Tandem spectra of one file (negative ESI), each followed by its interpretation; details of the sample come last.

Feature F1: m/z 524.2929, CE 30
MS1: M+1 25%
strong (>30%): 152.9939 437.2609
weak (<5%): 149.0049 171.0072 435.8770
Tentatively the lipid LPS 18:0 (C24H48NO9P, [M-H]-). Observed at 3.7 min.

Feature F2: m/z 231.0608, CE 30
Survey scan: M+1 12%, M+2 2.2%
strong (>30%): 41.9992 [CNO- (C7H11NO5 lost)]
medium (5-30%): 61.9896 127.0276 127.0513 [C5H7N2O2- (C3H4O4 lost)]
Ion C8H11N2O6-, likely [M-H]- of C8H12N2O6; structure open. A better scan would help confirm this. Estimated probability 0.73. Observed at 3.7 min.

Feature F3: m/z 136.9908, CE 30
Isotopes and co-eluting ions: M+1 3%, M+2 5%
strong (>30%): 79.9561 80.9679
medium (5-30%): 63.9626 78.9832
The ion is C3H5O4S-. A better scan would help confirm this. Observed at 3.8 min.

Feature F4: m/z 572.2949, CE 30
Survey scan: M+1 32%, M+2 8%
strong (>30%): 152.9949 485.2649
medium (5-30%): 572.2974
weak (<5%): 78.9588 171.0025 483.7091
Tentatively the lipid LPS 20:1 (C26H50NO9P, [M+Na-2H]-). This ion alone may not settle the call. Estimated probability 0.81. Observed at 3.7 min.

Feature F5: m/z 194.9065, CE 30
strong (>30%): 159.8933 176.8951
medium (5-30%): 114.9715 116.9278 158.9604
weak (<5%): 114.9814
Likely inorganic or metal-containing ion. Estimated probability 0.80. Observed at 3.9 min.

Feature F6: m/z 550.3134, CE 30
strong (>30%): 463.2819 [C23H44O7P- (C3H5NO2 lost)]
medium (5-30%): 78.9579 [O3P-] 152.9962 [C3H6O5P-] 422.2685 [C20H41NO6P- (C6H8O3 lost)] 520.2690 [C24H43NO9P- (C2H6 lost)] 550.3099 [C26H49NO9P- (precursor)]
weak (<5%): 435.2576 550.3204 [C26H49NO9P- (precursor)]
Ion C26H49NO9P-, likely [M-H]- of C26H50NO9P; structure open. Class: Glycerophospholipids. Estimated probability 0.96. Observed at 3.7 min.

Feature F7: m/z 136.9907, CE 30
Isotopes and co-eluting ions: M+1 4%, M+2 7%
strong (>30%): 79.9569 80.9649 [HO3S- (C3H4O lost)] 95.9567
medium (5-30%): 63.9656
Ion C3H5O4S-, likely [M-H]- of C3H6O4S; structure open. Estimated probability 0.90. Observed at 3.9 min.
Ranked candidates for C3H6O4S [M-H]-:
- 0.12 3-oxopropane-1-sulfonic acid, O=CCCS(=O)(=O)O
- 0.88 other

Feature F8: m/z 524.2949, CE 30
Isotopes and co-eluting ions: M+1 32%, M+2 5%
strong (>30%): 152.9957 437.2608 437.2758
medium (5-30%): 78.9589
The ion is C24H47NO9P-. Observed at 3.7 min.

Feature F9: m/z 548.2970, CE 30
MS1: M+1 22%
strong (>30%): 152.9966 [C3H6O5P-] 461.2694 [C23H42O7P- (C3H5NO2 lost)] 548.2991 [C26H47NO9P- (precursor)]
medium (5-30%): 320.9724
weak (<5%): 78.9650
Ion C26H47NO9P-, likely [M-H]- of C26H48NO9P; structure open. Class: Glycerophospholipids. Estimated probability 0.84. Observed at 3.8 min.

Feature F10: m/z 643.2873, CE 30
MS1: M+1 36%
strong (>30%): 643.2921 [C31H48O12P- (precursor)]
weak (<5%): 152.9991 241.0110 [C6H10O8P-] 283.2433 [C21H31-] 315.0555 327.2318 463.2222 [C25H36O6P- (C6H12O6 lost)] 628.3675 628.3862
Probably LPI 22:6, C31H49O12P, as [M-H]-. Estimated probability 0.71. Observed at 3.8 min.

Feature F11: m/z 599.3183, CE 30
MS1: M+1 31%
strong (>30%): 599.3213 [C27H52O12P- (precursor)]
weak (<5%): 152.9930 241.0111 [C6H10O8P-] 283.2665 [C18H35O2-] 315.0511 419.2577 [C21H40O6P- (C6H12O6 lost)] 597.4113
Probably LPI 18:0, C27H53O12P, as [M-H]-. Estimated probability 0.82. Observed at 3.9 min.

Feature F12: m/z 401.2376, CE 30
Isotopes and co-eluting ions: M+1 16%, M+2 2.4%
strong (>30%): 234.0500 327.2395 [C16H31N4O3- (C2H2O3 lost)] 357.2087 371.2266 [C17H31N4O5- (CH2O lost)]
medium (5-30%): 59.0149 [C2H3O2-] 129.1071 130.0844 152.0625 256.2074 313.2146 [C16H29N2O4- (C2H4N2O2 lost)] 371.1982
Ion C18H33N4O6-, likely [M-H]- of C18H34N4O6; structure open. A better scan would help confirm this. Estimated probability 0.92. Observed at 3.8 min.

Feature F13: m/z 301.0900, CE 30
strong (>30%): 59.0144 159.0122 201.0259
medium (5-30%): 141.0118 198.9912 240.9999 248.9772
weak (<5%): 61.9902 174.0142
Ion formula probably C13H17O8-. A better scan would help confirm this. Much of the strong signal is not assigned to this ion. The spectrum may be mixed. Observed at 3.7 min.

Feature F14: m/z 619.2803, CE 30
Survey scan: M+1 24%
strong (>30%): 619.2841 [C29H48O12P- (precursor)]
medium (5-30%): 152.9973 [C3H6O5P-] 315.0415
weak (<5%): 303.2333 [C20H31O2-]
The ion is C29H48O12P-. A better scan would help confirm this. Estimated probability 0.92. Observed at 3.7 min.

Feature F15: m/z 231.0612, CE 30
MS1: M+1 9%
strong (>30%): 41.9997 [CNO- (C7H11NO5 lost)]
medium (5-30%): 61.9927 96.9591
weak (<5%): 59.0127 84.0480
Ion C8H11N2O6-, likely [M-H]- of C8H12N2O6; structure open. A better scan would help confirm this. Estimated probability 0.73. Observed at 3.8 min.

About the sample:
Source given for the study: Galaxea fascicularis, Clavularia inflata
Acquired on: ABI Sciex 6600 TripleTOF
Run details: method: HILIC, negative mode; time: 72 h; treatment: heat stress (33 °C); material: whole coral holobiont; chromatography: HILIC; ACQUITY UPLC BEH Amide (100 x 2.1mm,1.7um)
Title: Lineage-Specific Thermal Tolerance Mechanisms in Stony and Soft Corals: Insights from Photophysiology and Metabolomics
